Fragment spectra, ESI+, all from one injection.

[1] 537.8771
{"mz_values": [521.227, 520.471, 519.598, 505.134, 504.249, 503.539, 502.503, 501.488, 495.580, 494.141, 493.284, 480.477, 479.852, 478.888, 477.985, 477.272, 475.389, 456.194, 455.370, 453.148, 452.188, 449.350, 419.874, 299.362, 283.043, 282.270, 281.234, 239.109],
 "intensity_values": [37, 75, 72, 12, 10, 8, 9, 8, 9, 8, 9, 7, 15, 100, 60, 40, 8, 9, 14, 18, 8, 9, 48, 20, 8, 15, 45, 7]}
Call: Likely inorganic or metal-containing ion. A better scan would help confirm this. Confidence 0.78. Observed at 87.9 min.

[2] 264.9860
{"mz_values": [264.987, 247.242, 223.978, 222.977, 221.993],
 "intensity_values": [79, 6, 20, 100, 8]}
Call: Candidate ion formulas, none certain: C4H11O9P2+ (29% of fragment height). Precursor loses C2H2O to 222.977. Observed at 86.7 min.

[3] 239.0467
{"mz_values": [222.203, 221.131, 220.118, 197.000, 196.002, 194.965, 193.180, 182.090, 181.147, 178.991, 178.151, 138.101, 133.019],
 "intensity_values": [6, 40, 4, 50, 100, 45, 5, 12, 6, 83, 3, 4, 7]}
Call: Likely inorganic or metal-containing ion. A better scan would help confirm this. Confidence 0.78. Observed at 87.2 min.

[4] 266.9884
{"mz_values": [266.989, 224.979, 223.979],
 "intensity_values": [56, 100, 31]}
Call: Likely inorganic or metal-containing ion. Confidence 0.80. Observed at 87.4 min.

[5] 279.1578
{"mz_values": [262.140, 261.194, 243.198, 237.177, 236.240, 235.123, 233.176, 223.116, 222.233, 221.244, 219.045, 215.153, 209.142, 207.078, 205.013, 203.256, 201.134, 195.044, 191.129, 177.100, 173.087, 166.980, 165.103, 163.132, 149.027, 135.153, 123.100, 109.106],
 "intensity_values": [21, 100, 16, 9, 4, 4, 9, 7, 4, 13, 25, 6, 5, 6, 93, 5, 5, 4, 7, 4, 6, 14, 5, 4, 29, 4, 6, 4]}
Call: Best ion formula, uncertain: C16H23O4+. Some main peaks are unassigned, so the spectrum may be mixed. Observed at 87.1 min.

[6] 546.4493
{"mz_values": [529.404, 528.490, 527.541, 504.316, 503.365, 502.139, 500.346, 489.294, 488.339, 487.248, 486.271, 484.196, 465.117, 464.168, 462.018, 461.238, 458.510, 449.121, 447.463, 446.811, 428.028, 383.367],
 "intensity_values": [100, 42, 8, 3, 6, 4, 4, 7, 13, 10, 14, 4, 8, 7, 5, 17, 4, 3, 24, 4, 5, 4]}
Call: Best ion formula, uncertain: C34H60NO4+. A better scan would help confirm this. Some main peaks are unassigned, so the spectrum may be mixed. Observed at 87.1 min.

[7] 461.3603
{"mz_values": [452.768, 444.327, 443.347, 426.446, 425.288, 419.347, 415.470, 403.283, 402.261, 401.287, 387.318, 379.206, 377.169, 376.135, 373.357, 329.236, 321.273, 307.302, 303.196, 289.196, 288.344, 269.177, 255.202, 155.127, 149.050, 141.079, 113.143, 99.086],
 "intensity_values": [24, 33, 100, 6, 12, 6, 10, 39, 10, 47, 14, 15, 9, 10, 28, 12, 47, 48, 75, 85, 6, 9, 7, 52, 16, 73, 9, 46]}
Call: Best ion formula, uncertain: C29H49O4+. Observed at 87.6 min.

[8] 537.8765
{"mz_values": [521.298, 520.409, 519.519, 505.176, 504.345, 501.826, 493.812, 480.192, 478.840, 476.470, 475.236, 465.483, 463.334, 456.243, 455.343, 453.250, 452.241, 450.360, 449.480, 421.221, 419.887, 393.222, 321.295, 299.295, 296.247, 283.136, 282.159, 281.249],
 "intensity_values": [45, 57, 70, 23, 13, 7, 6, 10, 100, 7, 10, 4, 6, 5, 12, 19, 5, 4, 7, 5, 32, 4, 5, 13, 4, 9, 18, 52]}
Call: Likely inorganic or metal-containing ion. A better scan would help confirm this. Confidence 0.78. Observed at 86.7 min.

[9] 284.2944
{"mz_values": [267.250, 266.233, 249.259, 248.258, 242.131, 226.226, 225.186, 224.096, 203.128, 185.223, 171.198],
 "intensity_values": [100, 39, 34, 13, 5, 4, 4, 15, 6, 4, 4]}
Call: Best ion formula, uncertain: C18H38NO+. A better scan would help confirm this. Some main peaks are unassigned, so the spectrum may be mixed. Observed at 87.3 min.

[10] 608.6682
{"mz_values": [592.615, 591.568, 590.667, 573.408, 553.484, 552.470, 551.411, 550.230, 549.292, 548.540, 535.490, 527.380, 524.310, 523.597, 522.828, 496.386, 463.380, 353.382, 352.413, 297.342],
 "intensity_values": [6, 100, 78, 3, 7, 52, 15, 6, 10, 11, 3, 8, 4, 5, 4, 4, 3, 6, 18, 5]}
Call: Likely inorganic or metal-containing ion. A better scan would help confirm this. Confidence 0.78. Observed at 87.5 min.

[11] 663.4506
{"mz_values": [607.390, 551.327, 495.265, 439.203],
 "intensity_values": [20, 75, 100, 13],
 "ann": ["C38H56O4P+", "C34H48O4P+", "C30H40O4P+", "C26H32O4P+"]}
Call: Tentatively Tris(2,4-di-tert-butylphenyl)phosphate, CC(C)(C)c1ccc(OP(=O)(Oc2ccc(C(C)(C)C)cc2C(C)(C)C)Oc2ccc(C(C)(C)C)cc2C(C)(C)C)c(C(C)(C)C)c1 (C42H63O4P, [M+H]+). Class: Organic phosphoric acids and derivatives. Confidence 0.54. Observed at 87.4 min.
Ranked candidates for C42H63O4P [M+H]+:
- 0.54 Tris(2,4-di-tert-butylphenyl)phosphate, CC(C)(C)c1ccc(OP(=O)(Oc2ccc(C(C)(C)C)cc2C(C)(C)C)Oc2ccc(C(C)(C)C)cc2C(C)(C)C)c(C(C)(C)C)c1
- 0.04 tris(3,5-ditert-butylphenyl) phosphate, CC(C)(C)c1cc(OP(=O)(Oc2cc(C(C)(C)C)cc(C(C)(C)C)c2)Oc2cc(C(C)(C)C)cc(C(C)(C)C)c2)cc(C(C)(C)C)c1
- 0.42 something else

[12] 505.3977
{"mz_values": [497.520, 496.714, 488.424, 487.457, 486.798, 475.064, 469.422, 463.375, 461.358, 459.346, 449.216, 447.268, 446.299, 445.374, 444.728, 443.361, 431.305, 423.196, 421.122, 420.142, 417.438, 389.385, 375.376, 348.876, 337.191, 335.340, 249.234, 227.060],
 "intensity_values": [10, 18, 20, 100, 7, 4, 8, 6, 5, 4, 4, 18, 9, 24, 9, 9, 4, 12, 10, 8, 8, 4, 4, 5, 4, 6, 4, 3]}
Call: Best ion formula, uncertain: C30H53N2O4+. A better scan would help confirm this. Some main peaks are unassigned, so the spectrum may be mixed. Observed at 87.4 min.

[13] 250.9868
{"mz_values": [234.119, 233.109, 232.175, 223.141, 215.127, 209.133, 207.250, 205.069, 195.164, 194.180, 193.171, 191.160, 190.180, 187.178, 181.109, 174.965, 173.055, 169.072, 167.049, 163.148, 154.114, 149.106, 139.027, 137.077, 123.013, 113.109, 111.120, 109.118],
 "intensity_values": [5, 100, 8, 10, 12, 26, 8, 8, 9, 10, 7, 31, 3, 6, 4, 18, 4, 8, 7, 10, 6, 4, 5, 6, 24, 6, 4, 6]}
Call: Likely inorganic or metal-containing ion. A better scan would help confirm this. Confidence 0.78. Observed at 86.8 min.

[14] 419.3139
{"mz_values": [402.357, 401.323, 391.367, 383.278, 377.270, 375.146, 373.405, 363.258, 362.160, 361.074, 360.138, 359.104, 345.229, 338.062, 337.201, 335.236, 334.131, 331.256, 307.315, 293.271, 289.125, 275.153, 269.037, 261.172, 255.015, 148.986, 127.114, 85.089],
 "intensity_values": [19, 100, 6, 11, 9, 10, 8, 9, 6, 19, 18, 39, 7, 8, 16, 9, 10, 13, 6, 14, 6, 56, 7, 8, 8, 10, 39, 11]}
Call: Best ion formula, uncertain: C26H43O4+. A better scan would help confirm this. Some main peaks are unassigned, so the spectrum may be mixed. Observed at 87.2 min.

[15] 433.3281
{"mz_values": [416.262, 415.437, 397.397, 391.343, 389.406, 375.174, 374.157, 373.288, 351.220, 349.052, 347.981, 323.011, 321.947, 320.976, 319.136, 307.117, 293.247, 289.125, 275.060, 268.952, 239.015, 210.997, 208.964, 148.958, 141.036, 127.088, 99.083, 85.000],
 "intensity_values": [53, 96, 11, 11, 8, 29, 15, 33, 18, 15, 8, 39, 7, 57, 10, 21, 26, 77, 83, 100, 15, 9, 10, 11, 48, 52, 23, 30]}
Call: Best ion formula, uncertain: C27H45O4+. A better scan would help confirm this. Some main peaks are unassigned, so the spectrum may be mixed. Observed at 86.7 min.

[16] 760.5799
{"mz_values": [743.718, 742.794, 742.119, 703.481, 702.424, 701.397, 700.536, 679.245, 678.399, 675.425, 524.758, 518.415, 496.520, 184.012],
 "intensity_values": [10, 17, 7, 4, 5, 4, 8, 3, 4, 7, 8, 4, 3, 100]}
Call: Best ion formula, uncertain: C42H83NO8P+. Class: Glycerophospholipids. Confidence 0.59. Observed at 87.0 min.

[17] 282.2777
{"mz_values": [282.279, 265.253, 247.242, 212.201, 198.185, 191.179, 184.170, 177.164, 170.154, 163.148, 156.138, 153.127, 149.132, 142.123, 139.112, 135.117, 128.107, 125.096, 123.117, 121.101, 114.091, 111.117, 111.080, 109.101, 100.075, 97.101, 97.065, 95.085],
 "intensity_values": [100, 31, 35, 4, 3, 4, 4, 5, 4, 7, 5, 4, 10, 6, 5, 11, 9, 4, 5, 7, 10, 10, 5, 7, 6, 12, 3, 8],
 "ann": ["C18H36NO+ precursor", "C18H33O+", "C18H31+", "C13H26NO+", "C12H24NO+", "", "C11H22NO+", "", "C10H20NO+", "", "C9H18NO+", "C10H17O+", "C11H17+", "C8H16NO+", "C9H15O+", "C10H15+", "C7H14NO+", "C8H13O+", "C9H15+", "C9H13+", "C6H12NO+", "C8H15+", "C7H11O+", "C8H13+", "C5H10NO+", "C7H13+", "C6H9O+", "C7H11+"]}
Call: Tentatively the lipid FA 18:1 amide (C18H35NO, [M+H]+). Confidence 0.61. Observed at 87.3 min.

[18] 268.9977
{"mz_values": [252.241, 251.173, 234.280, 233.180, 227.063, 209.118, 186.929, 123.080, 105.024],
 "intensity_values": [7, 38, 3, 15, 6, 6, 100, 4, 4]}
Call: Probably not a sample metabolite as such: salt cluster ion, C6H9O6Na4+. A better scan would help confirm this. Confidence 0.95. Observed at 87.5 min.

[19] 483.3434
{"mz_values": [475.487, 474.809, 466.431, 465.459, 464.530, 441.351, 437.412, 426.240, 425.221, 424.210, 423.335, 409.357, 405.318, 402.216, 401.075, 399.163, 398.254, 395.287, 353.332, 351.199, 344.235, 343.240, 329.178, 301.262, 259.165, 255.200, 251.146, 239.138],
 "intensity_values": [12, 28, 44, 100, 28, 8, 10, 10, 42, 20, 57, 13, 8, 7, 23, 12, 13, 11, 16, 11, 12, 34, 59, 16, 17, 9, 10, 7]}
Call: Best ion formula, uncertain: C29H48NaO4+. Another ion of the same compound would help confirm this. Observed at 87.6 min.

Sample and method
Organism: Homo sapiens
Acquired on: LTQ Orbitrap Velos
Study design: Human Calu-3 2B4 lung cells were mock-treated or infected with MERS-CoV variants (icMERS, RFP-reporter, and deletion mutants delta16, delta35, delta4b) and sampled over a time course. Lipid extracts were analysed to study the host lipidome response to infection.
Run details: method: lipidomics, positive mode; material: Calu-3 2B4 cells; time: 18 hours; treatment: icMERS-CoV infection
Project: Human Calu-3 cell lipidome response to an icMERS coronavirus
